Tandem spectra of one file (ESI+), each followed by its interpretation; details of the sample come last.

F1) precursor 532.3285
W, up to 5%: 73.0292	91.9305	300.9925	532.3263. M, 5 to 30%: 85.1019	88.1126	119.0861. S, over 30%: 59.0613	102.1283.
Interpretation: Low-mass fragments fit 119.0861 C9H11+, 102.1283 C6H16N+, 88.1126 C5H14N+, 85.1019 C6H13+, 59.0613 C2H7N2+. tR 113 s.

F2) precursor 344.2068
M, 5 to 30%: 83.0499 [C5H7O+]	85.0290 [C4H5O2+]	88.1128 [C5H14N+]	111.0446 [C6H7O2+]	147.0653 [C6H11O4+]	299.1492 [C15H23O6+ (loss of C2H7N)]	344.2092 [C17H30NO6+ precursor]. S, over 30%: 59.0613	69.0343 [C4H5O+]	107.0862 [C8H11+]	129.0550 [C6H9O3+]	135.0808 [C9H11O+]	165.0760 [C6H13O5+]	303.1205.
Interpretation: Best ion formula, uncertain: C17H30NO6+. The call may need more than this one scan. Confidence 0.68. tR 114 s.

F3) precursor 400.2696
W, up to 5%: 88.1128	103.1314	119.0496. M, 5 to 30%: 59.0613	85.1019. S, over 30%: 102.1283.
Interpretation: Low-mass fragments fit 102.1283 C6H16N+, 85.1019 C6H13+, 59.0613 C2H7N2+. tR 114 s.

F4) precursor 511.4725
M, 5 to 30%: 83.0499 [C5H7O+]	111.0445 [C6H7O2+]	175.0160	311.2585 [C19H35O3+]. S, over 30%: 57.0708 [C4H9+]	59.0613	71.0864 [C5H11+]	85.1019 [C6H13+]	101.0604 [C5H9O2+]	129.0550 [C6H9O3+]	147.0654 [C6H11O4+]	331.1307	395.1021	451.1652.
Interpretation: Best ion formula, uncertain: C32H63O4+. Confidence 0.72. tR 114 s.

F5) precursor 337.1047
W, up to 5%: 88.1128	99.0810 [C6H11O+]	109.0654 [C7H9O+]	113.0601 [C6H9O2+]	221.2789	244.0529. M, 5 to 30%: 59.0500 [C3H7O+]	85.0290 [C4H5O2+]	91.9322	97.0656 [C6H9O+]	101.0605 [C5H9O2+]	103.0761 [C5H11O2+]. S, over 30%: 59.0612	337.1047 [C15H22KO6+ precursor].
Interpretation: Best ion formula, uncertain: C15H22KO6+. Another ion of the same compound would help confirm this. Confidence 0.63. tR 114 s.

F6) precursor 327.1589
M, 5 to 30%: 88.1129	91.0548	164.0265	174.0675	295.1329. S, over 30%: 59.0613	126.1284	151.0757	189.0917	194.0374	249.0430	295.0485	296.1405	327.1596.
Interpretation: Reads as metal adduct ion. Confidence 0.56. tR 115 s.

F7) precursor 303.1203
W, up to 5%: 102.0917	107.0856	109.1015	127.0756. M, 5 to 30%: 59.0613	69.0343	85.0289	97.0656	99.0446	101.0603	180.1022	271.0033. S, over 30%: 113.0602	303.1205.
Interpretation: Low-mass fragments fit 85.0289 C4H5O2+, 69.0343 C4H5O+, 59.0613 C2H7N2+. Tentative formulas, best first: C13H23N2O2S2+, score 0.12; C12H19N2O7+, score 0.11. tR 115 s.

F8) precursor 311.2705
W, up to 5%: 93.0705 [C7H9+]. M, 5 to 30%: 59.0501 [C3H7O+]	83.0862 [C6H11+]	85.0291 [C4H5O2+]	87.0448 [C4H7O2+]	91.9313	103.0760 [C5H11O2+]	166.1594 [C11H20N+]	209.1174	212.1644 [C12H22NO2+ (loss of C6H13N)]	237.1125. S, over 30%: 100.1127 [C6H14N+]	293.2592 [C18H33N2O+ (loss of H2O)]	311.2697 [C18H35N2O2+ precursor].
Interpretation: Best ion formula, uncertain: C18H35N2O2+. Confidence 0.59. tR 115 s.
Candidates for C18H34N2O2 [M+H]+, with the chance of each: 1,8-diazacycloicosane-9,20-dione, O=C1CCCCCCCCCCC(=O)NCCCCCCN1 (0.41) | not listed (0.59)

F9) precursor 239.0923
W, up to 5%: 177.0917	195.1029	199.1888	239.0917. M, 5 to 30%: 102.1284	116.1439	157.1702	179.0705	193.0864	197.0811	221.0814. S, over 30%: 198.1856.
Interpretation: Likely formula C12H14O5 ([M+H]+, ion C12H15O5+). Some main peaks are unassigned, so the spectrum may be mixed. tR 116 s.

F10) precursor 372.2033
M, 5 to 30%: 81.0708 [C6H9+]	83.0861 [C6H11+]	91.9282	91.9341	95.0496 [C6H7O+]	99.0446 [C5H7O2+]	101.0604 [C5H9O2+]	102.0923	105.0705 [C8H9+]	141.0183 [C6H5O4+]	158.1544 [C9H20NO+]. S, over 30%: 59.0613	74.0972	88.1128.
Interpretation: Best ion formula, uncertain: C18H30NO7+. A better scan would help confirm this. Confidence 0.83. tR 116 s.

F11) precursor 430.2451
W, up to 5%: 95.0861	119.0858	176.0920 [C7H14NO4+]	242.1387 [C12H20NO4+]. M, 5 to 30%: 81.0706 [C6H9+]	84.0815 [C5H10N+ tetrahydropyridinium (piperidine type)]	99.0447 [C5H7O2+]	102.0919 [C5H12NO+]	115.0394 [C5H7O3+]	123.1172 [C9H15+]	217.1263. S, over 30%: 159.0654 [C7H11O4+]	216.1233 [C10H18NO4+]	430.2440 [C21H36NO8+ precursor].
Interpretation: [M+H]+ of C21H35NO8, probably COC(=O)CCC(=O)OCCN1C(C)(C)CC(OC(=O)CCC(=O)OC)CC1(C)C. Confidence 0.78. tR 117 s.
Candidates for C21H35NO8 [M+H]+, with the chance of each: COC(=O)CCC(=O)OCCN1C(C)(C)CC(OC(=O)CCC(=O)OC)CC1(C)C (0.78) | not listed (0.22)

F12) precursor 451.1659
M, 5 to 30%: 59.0613	88.1127	113.0602 [C6H9O2+]	117.0103	275.0680	377.0918 [C15H23O7P2+ (loss of C4H10O)]	387.1925	433.1547 [C19H31O7P2+ (loss of H2O)]. S, over 30%: 83.0499 [C5H7O+]	165.0312 [C5H10O4P+]	175.0157 [C6H8O4P+]	331.1307	395.1028 [C15H25O8P2+ (loss of C4H8)]	451.1663 [C19H33O8P2+ precursor].
Interpretation: Best ion formula, uncertain: C19H33O8P2+. Confidence 0.61. tR 117 s.

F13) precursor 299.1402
M, 5 to 30%: 83.0497 [C5H7O+]	85.0291 [C4H5O2+]	111.0445 [C6H7O2+]	129.0550 [C6H9O3+]	147.0656	165.0760	225.1019 [C14H13N2O+ (loss of C3H6O2)]	240.1260 [C15H16N2O+•]	257.1282 [C15H17N2O2+ (loss of C2H2O)]	271.1440 [C16H19N2O2+ (loss of CO)]. S, over 30%: 69.0343 [C4H5O+]	107.0861 [C8H11+]	135.0807 [C9H11O+]	299.1395 [C17H19N2O3+ precursor].
Interpretation: Best ion formula, uncertain: C17H19N2O3+. A better scan would help confirm this. Confidence 0.55. tR 117 s.

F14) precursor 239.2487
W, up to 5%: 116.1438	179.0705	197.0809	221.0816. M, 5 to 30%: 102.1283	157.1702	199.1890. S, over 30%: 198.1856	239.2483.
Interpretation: Low-mass fragments fit 157.1702 C9H21N2+, 102.1283 C6H16N+. tR 118 s.

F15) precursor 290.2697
W, up to 5%: 57.0707 [C4H9+]	71.0863	80.9486	91.9317	140.1074 [C8H14NO+]	142.0863	229.2356	272.2589 [C16H34NO2+ (loss of H2O)]. M, 5 to 30%: 70.0659 [C4H8N+]	88.0764 [C4H10NO+]	102.0919 [C5H12NO+]. S, over 30%: 228.2325 [C14H30NO+ (loss of C2H6O2)]	290.2693 [C16H36NO3+ precursor].
Interpretation: [M+H]+ of C16H35NO3; probably 2-[decyl-[2-(2-hydroxyethoxy)ethyl]amino]ethanol, CCCCCCCCCCN(CCO)CCOCCO or a near isomer. Confidence 0.72. tR 118 s.
Candidates for C16H35NO3 [M+H]+, with the chance of each: 2-[decyl-[2-(2-hydroxyethoxy)ethyl]amino]ethanol, CCCCCCCCCCN(CCO)CCOCCO (0.72) | not listed (0.28)

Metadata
Organism or sample type: Homo sapiens
Instrument: Q-Exactive
Study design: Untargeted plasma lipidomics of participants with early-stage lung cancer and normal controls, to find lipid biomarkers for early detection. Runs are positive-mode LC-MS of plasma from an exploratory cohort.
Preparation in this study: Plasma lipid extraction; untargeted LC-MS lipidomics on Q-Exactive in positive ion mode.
Method: positive mode LC-MS, Q-Exactive
Clinical group: early-stage lung cancer
Material: plasma
Data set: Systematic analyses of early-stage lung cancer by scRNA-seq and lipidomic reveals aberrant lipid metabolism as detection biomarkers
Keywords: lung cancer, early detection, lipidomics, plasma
